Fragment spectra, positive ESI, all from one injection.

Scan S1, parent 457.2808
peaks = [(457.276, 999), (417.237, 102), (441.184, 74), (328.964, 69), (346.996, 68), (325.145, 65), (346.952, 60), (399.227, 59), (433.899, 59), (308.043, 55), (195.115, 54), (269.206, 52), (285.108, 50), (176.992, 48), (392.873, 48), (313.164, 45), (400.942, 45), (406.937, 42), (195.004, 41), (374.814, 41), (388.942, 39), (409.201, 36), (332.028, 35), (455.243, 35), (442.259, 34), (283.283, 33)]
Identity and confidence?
Ion formula probably C22H42NaO8+. Another ion of the same compound would help confirm this. RT = 560 s

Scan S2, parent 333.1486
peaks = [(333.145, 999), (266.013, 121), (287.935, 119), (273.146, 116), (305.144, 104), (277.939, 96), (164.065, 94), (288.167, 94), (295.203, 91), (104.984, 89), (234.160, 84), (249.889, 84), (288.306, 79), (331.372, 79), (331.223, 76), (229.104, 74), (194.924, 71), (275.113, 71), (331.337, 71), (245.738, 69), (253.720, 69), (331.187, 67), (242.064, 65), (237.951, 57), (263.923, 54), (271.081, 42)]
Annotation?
Ion formula C20H22NaO3+; adduct and structure open. Another ion of the same compound would help confirm this. RT = 556 s

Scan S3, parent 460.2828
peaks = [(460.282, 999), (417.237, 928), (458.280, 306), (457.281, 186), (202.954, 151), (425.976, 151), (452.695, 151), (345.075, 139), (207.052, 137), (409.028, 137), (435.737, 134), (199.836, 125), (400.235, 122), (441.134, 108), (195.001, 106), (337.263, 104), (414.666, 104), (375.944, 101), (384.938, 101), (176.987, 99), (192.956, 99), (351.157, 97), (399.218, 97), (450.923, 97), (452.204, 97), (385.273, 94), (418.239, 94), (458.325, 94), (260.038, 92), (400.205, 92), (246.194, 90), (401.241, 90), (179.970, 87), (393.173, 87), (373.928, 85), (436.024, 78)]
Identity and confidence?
Tentatively the lipid LPE O-16:1 (C21H44NO6P, [M+Na]+). RT = 562 s

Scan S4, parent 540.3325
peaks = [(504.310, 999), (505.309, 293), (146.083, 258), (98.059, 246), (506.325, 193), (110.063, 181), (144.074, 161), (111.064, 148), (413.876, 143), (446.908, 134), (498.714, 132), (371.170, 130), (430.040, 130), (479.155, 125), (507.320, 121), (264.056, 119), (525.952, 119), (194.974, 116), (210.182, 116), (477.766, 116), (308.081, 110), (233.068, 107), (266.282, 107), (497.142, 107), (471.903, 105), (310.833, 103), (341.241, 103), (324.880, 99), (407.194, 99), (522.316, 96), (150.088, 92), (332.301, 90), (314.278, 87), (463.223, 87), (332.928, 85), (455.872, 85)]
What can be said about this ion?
Neutral losses: 2 H2O to 504.310. Small ions: 111.064 C4H7N4+. No formula scored well. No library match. RT = 562 s

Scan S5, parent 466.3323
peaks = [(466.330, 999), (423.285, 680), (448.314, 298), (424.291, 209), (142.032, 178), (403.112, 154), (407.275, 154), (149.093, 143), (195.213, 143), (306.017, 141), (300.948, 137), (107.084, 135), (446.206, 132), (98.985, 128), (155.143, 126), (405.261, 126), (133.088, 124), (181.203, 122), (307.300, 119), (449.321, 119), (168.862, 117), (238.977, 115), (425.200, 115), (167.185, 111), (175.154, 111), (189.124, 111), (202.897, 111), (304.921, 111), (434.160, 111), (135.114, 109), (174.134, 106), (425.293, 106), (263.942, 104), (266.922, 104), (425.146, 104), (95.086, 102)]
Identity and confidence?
Ion formula C23H49NO6P+; adduct and structure open. A better scan would help confirm this. RT = 570 s

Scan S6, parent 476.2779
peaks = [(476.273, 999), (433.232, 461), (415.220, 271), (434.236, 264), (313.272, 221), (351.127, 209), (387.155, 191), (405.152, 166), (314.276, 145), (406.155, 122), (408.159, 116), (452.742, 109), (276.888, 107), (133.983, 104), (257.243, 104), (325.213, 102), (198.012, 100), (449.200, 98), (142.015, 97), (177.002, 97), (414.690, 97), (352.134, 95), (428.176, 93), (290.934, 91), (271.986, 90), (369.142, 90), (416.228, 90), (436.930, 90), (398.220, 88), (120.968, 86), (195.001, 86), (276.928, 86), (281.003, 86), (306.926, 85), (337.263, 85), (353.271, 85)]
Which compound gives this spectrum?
Tentatively the lipid LPE 16:0 (C21H44NO7P, [M+Na]+). RT = 546 s

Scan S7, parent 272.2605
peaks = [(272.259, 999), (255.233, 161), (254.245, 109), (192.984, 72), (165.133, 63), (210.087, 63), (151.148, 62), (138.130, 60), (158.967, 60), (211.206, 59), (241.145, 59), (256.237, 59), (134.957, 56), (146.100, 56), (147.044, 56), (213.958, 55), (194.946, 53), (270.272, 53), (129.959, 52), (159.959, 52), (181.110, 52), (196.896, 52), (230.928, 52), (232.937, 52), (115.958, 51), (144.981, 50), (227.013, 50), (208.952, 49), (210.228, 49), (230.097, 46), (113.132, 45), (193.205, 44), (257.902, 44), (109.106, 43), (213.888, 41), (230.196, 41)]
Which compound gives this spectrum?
Ion formula probably C16H34NO2+. RT = 566 s

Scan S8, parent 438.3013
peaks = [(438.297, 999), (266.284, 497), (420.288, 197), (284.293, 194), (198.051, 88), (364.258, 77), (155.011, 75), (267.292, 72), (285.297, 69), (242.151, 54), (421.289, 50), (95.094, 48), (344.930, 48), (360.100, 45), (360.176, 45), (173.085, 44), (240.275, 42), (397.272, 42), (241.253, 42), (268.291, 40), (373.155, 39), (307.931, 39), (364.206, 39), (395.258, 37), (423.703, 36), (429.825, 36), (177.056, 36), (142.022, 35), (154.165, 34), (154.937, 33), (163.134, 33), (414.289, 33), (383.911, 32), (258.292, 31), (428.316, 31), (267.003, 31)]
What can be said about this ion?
Ion formula probably C21H45NO6P+. Estimated probability 0.85. RT = 560 s.
Fragment ions: 163.134 C8H19O3+; 177.056 C10H9O3+; 198.051 C5H13NO5P+; 241.253 C16H33O+; 242.151 C9H25NO4P+; 266.284 C18H36N+; 284.293 C18H38NO+; 364.258 C18H39NO4P+ loss of C3H6O2; 395.258 C19H40O6P+ loss of C2H5N; 397.272 C19H42O6P+ loss of C2H3N; 420.288 C21H43NO5P+ loss of H2O; 438.297 C21H45NO6P+ precursor

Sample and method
Organism: Fusobacterium nucleatum
Mass spectrometer: maXis
Material: biofilm extract
Title: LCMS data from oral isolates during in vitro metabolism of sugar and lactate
